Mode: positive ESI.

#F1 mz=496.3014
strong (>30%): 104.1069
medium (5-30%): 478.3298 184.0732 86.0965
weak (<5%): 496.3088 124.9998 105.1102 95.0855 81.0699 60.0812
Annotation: A weak lead: LPC 15:1;O, C23H46NO8P, [M+H]+. Observed at 197 s.
Peak assignments: 60.0812: C3H10N+ | 86.0965: C5H12N+ | 104.1069: C5H14NO+ | 124.9998: C2H6O4P+ | 184.0732: C5H15NO4P+ | 496.3088: C23H47NO8P+ (precursor)

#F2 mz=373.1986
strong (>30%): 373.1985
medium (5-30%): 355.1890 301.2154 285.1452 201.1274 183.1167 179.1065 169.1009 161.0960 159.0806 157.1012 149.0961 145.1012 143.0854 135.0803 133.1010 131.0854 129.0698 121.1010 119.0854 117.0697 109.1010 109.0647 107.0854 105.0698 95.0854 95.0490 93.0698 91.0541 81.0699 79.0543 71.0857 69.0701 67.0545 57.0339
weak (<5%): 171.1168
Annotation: Ion C20H30NaO5+, likely [M+Na]+ of C20H30O5; structure open. This scan alone may not settle the call. Observed at 198 s.
Peak assignments: 57.0339: C3H5O+ | 67.0545: C5H7+ | 69.0701: C5H9+ | 71.0857: C5H11+ | 79.0543: C6H7+ | 81.0699: C6H9+ | 91.0541: C7H7+ | 93.0698: C7H9+ | 95.0490: C6H7O+ | 95.0854: C7H11+ | 105.0698: C8H9+ | 107.0854: C8H11+ | 109.0647: C7H9O+ | 109.1010: C8H13+ | 117.0697: C9H9+ | 119.0854: C9H11+ | 121.1010: C9H13+ | 129.0698: C10H9+ | 131.0854: C10H11+ | 133.1010: C10H13+ | 135.0803: C9H11O+ | 143.0854: C11H11+ | 145.1012: C11H13+ | 149.0961: C10H13O+ | 157.1012: C12H13+ | 159.0806: C11H11O+ | 161.0960: C11H13O+ | 169.1009: C13H13+ | 171.1168: C13H15+ | 179.1065: C11H15O2+ | 183.1167: C14H15+ | 201.1274: C14H17O+ | 285.1452: C16H22NaO3+ (loss of C4H8O2) | 355.1890: C20H28NaO4+ (loss of H2O) | 373.1985: C20H30NaO5+ (precursor)

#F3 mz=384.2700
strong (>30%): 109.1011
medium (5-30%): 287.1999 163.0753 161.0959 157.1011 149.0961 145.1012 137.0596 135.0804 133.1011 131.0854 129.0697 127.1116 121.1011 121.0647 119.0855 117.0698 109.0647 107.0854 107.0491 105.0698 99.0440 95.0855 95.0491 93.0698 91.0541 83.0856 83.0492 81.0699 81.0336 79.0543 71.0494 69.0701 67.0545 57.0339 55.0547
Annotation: Ion formula probably C19H39NNaO5+. Another ion of the same compound would help confirm this. Observed at 199 s.
Peak assignments: 55.0547: C4H7+ | 57.0339: C3H5O+ | 67.0545: C5H7+ | 69.0701: C5H9+ | 71.0494: C4H7O+ | 79.0543: C6H7+ | 81.0336: C5H5O+ | 81.0699: C6H9+ | 83.0492: C5H7O+ | 83.0856: C6H11+ | 91.0541: C7H7+ | 93.0698: C7H9+ | 95.0491: C6H7O+ | 95.0855: C7H11+ | 99.0440: C5H7O2+ | 105.0698: C8H9+ | 107.0491: C7H7O+ | 107.0854: C8H11+ | 109.0647: C7H9O+ | 109.1011: C8H13+ | 117.0698: C9H9+ | 119.0855: C9H11+ | 121.0647: C8H9O+ | 121.1011: C9H13+ | 127.1116: C8H15O+ | 129.0697: C10H9+ | 131.0854: C10H11+ | 133.1011: C10H13+ | 135.0804: C9H11O+ | 137.0596: C8H9O2+ | 145.1012: C11H13+ | 149.0961: C10H13O+ | 157.1011: C12H13+ | 161.0959: C11H13O+ | 163.0753: C10H11O2+

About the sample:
Source given for the study: environmental samples
Instrument: Q Exactive
Preparation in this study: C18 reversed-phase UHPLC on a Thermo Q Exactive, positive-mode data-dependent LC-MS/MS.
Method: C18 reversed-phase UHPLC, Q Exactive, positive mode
Project: EMP 500 Metabolomics
Keywords: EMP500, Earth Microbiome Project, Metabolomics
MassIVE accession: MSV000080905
